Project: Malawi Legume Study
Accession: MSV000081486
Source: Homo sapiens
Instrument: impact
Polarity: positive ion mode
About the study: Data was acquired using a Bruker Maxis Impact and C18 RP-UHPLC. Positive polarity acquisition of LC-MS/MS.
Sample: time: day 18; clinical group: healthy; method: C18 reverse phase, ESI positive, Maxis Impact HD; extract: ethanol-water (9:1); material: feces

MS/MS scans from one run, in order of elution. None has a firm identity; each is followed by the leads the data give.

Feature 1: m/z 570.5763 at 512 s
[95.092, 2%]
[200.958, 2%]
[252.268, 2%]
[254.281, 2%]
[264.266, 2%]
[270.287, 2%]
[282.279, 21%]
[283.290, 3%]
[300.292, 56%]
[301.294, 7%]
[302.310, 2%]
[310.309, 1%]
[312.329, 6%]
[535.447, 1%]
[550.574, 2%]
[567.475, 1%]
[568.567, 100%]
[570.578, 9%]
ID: Best ion formula, uncertain: C36H74NO3+. What was isolated is the M+2 isotope of that ion.

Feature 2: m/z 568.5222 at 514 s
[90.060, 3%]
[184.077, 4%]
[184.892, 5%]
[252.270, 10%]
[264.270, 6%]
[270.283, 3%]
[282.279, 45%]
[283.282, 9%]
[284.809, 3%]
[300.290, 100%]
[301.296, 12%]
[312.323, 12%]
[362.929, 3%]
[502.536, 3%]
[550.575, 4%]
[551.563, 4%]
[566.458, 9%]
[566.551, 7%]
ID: Ranked ion formulas (unconfirmed): C35H71NO2P+ (54% of fragment height).

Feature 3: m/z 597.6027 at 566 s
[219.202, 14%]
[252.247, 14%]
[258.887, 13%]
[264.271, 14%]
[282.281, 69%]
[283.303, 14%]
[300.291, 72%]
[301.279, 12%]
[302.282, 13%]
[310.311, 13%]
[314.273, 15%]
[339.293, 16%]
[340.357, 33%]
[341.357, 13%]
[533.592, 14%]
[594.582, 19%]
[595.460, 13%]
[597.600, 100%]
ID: Best ion formula, uncertain: C38H78NO3+. What was isolated is the M+1 isotope of that ion.

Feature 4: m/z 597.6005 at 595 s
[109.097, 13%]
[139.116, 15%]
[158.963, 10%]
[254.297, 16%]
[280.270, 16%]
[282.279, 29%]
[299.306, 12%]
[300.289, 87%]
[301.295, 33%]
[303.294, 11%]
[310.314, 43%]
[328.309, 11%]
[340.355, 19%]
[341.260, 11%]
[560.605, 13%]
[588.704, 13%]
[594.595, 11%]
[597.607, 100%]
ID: Best ion formula, uncertain: C38H78NO3+. What was isolated is the M+1 isotope of that ion.

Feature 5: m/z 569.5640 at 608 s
[90.058, 6%]
[95.091, 7%]
[137.137, 5%]
[158.972, 5%]
[170.041, 6%]
[252.269, 11%] "C17H34N+"
[268.986, 8%]
[270.281, 7%] "C17H36NO+"
[282.283, 54%]
[283.281, 16%]
[294.937, 8%]
[300.289, 92%] "C18H38NO2+"
[301.294, 19%]
[301.330, 5%]
[310.307, 9%]
[312.326, 12%] "C20H42NO+"
[566.535, 6%]
[569.571, 100%]
ID: Tentatively the lipid Cer 35:1;O2 (C35H69NO3, [M+NH4]+).
